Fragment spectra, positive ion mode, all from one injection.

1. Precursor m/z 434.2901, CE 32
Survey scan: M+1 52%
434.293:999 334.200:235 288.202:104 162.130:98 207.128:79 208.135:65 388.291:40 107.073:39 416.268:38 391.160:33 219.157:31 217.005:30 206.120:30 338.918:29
Ion formula C25H40NO5+; adduct and structure open. This scan alone may not settle the call. It comes off at 682 s.

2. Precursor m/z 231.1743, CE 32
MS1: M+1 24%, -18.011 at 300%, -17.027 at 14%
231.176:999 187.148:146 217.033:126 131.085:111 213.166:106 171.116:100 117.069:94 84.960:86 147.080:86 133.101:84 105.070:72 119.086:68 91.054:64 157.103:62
By mass alone: 133.101 C10H13+, 131.085 C10H11+, 119.086 C9H11+, 105.070 C8H9+, 91.054 C7H7+. Commonly read as 91.054 (benzyl or tropylium), though other structures fit. It comes off at 684 s.

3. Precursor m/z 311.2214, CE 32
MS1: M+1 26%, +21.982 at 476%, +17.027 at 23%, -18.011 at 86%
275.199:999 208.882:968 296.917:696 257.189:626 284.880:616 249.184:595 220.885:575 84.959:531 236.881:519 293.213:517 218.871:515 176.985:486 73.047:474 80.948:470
Ion formula probably C18H31O4+. Much of the strong signal is not assigned to this ion. It comes off at 681 s.

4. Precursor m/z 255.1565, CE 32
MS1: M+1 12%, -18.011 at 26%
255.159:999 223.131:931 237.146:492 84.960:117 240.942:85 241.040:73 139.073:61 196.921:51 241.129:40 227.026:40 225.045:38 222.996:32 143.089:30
Losses from the precursor: H2O to 237.146, CH4O to 223.131. Tentative formulas, best first: C12H24NaO4+ (score 0.24, explains 37%). It comes off at 688 s.

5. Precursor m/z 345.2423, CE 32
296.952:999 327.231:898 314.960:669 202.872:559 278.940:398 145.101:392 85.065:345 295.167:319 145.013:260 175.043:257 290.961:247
Losses from the precursor: H2O to 327.231. By mass alone: 145.101 C11H13+, 85.065 C5H9O+. The spectrum may be mixed. It comes off at 687 s.

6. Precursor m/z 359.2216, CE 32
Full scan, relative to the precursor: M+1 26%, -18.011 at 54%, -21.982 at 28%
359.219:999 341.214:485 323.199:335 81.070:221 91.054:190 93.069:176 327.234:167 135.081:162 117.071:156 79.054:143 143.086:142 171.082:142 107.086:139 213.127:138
By mass alone: 143.086 C11H11+, 135.081 C9H11O+, 117.071 C9H9+, 107.086 C8H11+, 93.069 C7H9+, 91.054 C7H7+, 81.070 C6H9+, 79.054 C6H7+. Commonly read as 91.054 (benzyl or tropylium), though other structures fit. It comes off at 683 s.

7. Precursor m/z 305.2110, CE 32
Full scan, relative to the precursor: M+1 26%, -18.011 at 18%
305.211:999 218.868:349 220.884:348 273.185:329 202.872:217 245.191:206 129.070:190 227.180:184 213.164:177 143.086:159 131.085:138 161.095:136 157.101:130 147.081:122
Ion formula C19H29O3+; adduct and structure open. It comes off at 683 s.
Peaks:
- 305.211: C19H29O3+ precursor
- 273.185: C18H25O2+ (CH4O lost)
- 245.191: C17H25O+ (C2H4O2 lost)
- 227.180: C17H23+ (C2H6O3 lost)
- 213.164: C16H21+ (C3H8O3 lost)
- 161.095: C11H13O+
- 157.101: C12H13+
- 147.081: C10H11O+
- 143.086: C11H11+
- 131.085: C10H11+
- 129.070: C10H9+

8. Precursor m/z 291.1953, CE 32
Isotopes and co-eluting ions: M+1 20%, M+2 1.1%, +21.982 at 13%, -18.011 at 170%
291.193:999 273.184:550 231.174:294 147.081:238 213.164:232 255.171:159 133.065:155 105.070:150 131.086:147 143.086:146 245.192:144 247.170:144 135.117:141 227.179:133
Losses from the precursor: C2H4O2 to 231.174, CH2O2 + H2O to 227.179. By mass alone: 143.086 C11H11+, 135.117 C10H15+, 131.086 C10H11+, 105.070 C8H9+. It comes off at 684 s.

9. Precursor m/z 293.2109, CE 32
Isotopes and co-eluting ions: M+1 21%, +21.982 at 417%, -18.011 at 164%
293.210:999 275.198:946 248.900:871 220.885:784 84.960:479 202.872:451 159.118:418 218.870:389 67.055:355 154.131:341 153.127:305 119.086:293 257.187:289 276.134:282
Ion formula probably C18H29O3+. It comes off at 681 s.

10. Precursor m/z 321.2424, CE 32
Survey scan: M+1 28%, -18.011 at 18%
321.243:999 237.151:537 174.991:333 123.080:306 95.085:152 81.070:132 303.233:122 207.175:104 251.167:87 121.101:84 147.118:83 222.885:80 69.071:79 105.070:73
Ion formula probably C20H33O3+. This spectrum alone may not be enough to confirm it. It comes off at 682 s.

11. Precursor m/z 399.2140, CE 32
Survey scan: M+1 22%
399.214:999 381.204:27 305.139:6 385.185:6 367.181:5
Likely formula C22H32O5 ([M+Na]+, ion C22H32NaO5+). It comes off at 681 s.
Peaks:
- 399.214: C22H32NaO5+ precursor
- 381.204: C22H30NaO4+ (H2O lost)
- 305.139: C17H21O5+ (C5H11Na lost)
Possible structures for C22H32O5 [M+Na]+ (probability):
- 14-epi-14-D4t-NeuroP, CCC=CCC=CCC(O)C=CC1C(=O)CC(O)C1CC=CCCC(=O)O 0.04
- 17-hydroxy-E4-neuroprostane, CCC=CCC(O)C=CC1C(O)CC(=O)C1CC=CCC=CCCC(=O)O 0.04
- CCC=CCC=CCC1C(=O)CC(O)C1C=CC(O)CC=CCCC(=O)O 0.03
- none of these 0.89

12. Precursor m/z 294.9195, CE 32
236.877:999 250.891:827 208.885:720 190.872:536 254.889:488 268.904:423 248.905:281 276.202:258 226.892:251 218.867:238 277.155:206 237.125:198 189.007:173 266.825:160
Likely inorganic or metal-containing ion. The spectrum may be mixed. It comes off at 681 s.

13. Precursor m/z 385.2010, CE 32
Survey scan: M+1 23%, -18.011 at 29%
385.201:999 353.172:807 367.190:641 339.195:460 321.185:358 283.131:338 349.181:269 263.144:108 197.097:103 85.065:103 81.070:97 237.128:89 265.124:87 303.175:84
Ion formula probably C23H29O5+. It comes off at 683 s.
Peaks:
- 385.201: C23H29O5+ precursor
- 367.190: C23H27O4+ (H2O lost)
- 349.181: C23H25O3+ (2 H2O lost)
- 339.195: C22H27O3+ (CH2O2 lost)
- 321.185: C22H25O2+ (CH2O2 + H2O lost)
- 303.175: C22H23O+ (CH6O4 lost)
- 263.144: C19H19O+
- 237.128: C17H17O+
- 197.097: C14H13O+
- 85.065: C5H9O+
- 81.070: C6H9+

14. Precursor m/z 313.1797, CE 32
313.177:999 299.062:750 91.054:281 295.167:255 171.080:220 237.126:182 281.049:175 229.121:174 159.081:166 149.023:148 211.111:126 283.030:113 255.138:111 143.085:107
By mass alone: 143.085 C11H11+, 91.054 C7H7+. Commonly read as 91.054 (benzyl or tropylium), though other structures fit. The spectrum may be mixed. It comes off at 680 s.

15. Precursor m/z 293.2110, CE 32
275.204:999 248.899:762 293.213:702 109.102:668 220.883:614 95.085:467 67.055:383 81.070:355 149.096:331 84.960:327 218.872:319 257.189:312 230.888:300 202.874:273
Losses from the precursor: 2 H2O to 257.189. By mass alone: 109.102 C8H13+, 95.085 C7H11+, 81.070 C6H9+, 67.055 C5H7+. The spectrum may be mixed. It comes off at 686 s.

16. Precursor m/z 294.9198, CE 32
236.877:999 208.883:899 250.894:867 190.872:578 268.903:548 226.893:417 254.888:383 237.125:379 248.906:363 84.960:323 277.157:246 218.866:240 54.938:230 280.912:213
Likely inorganic or metal-containing ion. The spectrum may be mixed. It comes off at 686 s.

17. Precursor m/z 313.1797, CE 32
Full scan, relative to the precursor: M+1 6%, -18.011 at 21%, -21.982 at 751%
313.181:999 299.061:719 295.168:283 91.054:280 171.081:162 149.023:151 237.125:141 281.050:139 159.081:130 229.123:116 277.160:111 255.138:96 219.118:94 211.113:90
Losses from the precursor: H2O to 295.168, 2 H2O to 277.160. By mass alone: 91.054 C7H7+. Commonly read as 91.054 (benzyl or tropylium), though other structures fit. It comes off at 685 s.

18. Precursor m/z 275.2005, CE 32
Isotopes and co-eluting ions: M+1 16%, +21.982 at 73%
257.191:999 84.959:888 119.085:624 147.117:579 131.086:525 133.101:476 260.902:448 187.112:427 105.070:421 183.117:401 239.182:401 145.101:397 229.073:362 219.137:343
Losses from the precursor: C4H8 to 219.137. By mass alone: 147.117 C11H15+, 133.101 C10H13+, 131.086 C10H11+, 119.085 C9H11+, 105.070 C8H9+. It comes off at 686 s.

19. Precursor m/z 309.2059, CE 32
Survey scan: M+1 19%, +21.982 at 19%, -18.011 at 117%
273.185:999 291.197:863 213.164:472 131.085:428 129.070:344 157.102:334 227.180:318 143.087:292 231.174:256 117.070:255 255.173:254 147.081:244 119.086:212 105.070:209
[M+H-H2O]+ of C18H30O5, probably 2,3-dinor-15-F2t-IsoP, CCCCCC(O)C=CC1C(O)CC(O)C1CC=CCC(=O)O. It comes off at 684 s.
Peaks:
- 273.185: C18H25O2+ (2 H2O lost)
- 231.174: C16H23O+ (C2H6O3 lost)
- 227.180: C17H23+ (CH6O4 lost)
- 213.164: C16H21+ (C2H8O4 lost)
- 157.102: C12H13+
- 147.081: C10H11O+
- 143.087: C11H11+
- 131.085: C10H11+
- 129.070: C10H9+
- 119.086: C9H11+
- 117.070: C9H9+
- 105.070: C8H9+
Possible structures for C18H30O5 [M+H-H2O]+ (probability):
- 2,3-dinor-15-F2t-IsoP, CCCCCC(O)C=CC1C(O)CC(O)C1CC=CCC(=O)O 0.75
- none of these 0.25

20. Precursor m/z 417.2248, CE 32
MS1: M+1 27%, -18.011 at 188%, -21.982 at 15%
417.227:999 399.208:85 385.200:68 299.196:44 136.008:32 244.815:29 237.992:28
Ion formula probably C22H34NaO6+. It comes off at 685 s.

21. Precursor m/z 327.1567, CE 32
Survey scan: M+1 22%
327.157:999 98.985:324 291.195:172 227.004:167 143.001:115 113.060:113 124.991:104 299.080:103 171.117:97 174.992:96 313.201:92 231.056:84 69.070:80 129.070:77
Ion formula C18H24NaO4+; adduct and structure open. This scan alone may not settle the call. It comes off at 681 s.

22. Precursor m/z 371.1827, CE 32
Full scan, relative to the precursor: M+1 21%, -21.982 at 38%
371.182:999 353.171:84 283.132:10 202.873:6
Ion formula probably C20H28NaO5+. It comes off at 680 s.
Peaks:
- 371.182: C20H28NaO5+ precursor
- 353.171: C20H26NaO4+ (H2O lost)
- 283.132: C16H20NaO3+ (C4H8O2 lost)
Possible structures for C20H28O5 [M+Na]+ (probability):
- Isocohumulone, CC(C)=CCC(=O)C1(O)C(O)=C(C(=O)C(C)C)C(=O)C1CC=C(C)C 0.10
- Elisapterosin A, CC1CC2C3C(C)(C)OC4(O)C(=O)C5(O)C(C)CCC1C25C(=O)C34C 0.04
- none of these 0.86

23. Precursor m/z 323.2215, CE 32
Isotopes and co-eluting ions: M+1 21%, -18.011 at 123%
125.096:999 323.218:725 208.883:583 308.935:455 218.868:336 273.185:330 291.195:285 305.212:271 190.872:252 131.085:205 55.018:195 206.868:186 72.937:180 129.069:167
Losses from the precursor: H2O to 305.212, CH4O to 291.195. By mass alone: 131.085 C10H11+, 125.096 C8H13O+, 55.018 C3H3O+. It comes off at 684 s.

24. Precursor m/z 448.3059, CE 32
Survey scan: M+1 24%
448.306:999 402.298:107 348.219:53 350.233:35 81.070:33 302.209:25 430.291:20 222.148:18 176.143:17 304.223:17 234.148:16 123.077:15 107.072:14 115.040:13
Ion formula C26H42NO5+; adduct and structure open. This scan alone may not settle the call. It comes off at 688 s.

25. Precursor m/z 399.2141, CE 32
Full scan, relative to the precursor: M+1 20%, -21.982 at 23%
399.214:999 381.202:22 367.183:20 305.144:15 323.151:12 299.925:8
Ion formula probably C22H32NaO5+. It comes off at 686 s.

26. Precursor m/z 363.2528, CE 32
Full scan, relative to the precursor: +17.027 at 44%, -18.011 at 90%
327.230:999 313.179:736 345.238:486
Ion formula probably C22H35O4+. It comes off at 687 s.

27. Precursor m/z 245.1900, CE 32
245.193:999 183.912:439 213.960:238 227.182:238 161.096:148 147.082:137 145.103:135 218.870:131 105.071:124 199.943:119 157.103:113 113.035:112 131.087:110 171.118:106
Not annotated. The spectrum may be mixed. It comes off at 684 s.

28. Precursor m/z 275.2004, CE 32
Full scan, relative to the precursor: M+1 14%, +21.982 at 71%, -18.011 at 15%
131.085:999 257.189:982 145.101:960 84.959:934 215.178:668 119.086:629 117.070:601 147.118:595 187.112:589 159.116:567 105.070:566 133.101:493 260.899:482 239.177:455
By mass alone: 133.101 C10H13+, 131.085 C10H11+, 117.070 C9H9+, 105.070 C8H9+. It comes off at 681 s.

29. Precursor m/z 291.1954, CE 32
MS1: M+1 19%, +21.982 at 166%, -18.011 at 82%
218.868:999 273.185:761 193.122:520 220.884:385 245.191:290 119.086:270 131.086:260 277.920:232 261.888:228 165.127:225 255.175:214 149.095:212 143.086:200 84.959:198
Losses from the precursor: H2O to 273.185, 2 H2O to 255.175, CH2O2 to 245.191. By mass alone: 143.086 C11H11+, 131.086 C10H11+, 119.086 C9H11+. It comes off at 680 s.

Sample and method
Sample origin: Homo sapiens
Mass spectrometer: Thermo Q Exactive HF-X Orbitrap
Material: seminal plasma
Clinical group: normal semen quality
Birth outcome: Not-live birth
Run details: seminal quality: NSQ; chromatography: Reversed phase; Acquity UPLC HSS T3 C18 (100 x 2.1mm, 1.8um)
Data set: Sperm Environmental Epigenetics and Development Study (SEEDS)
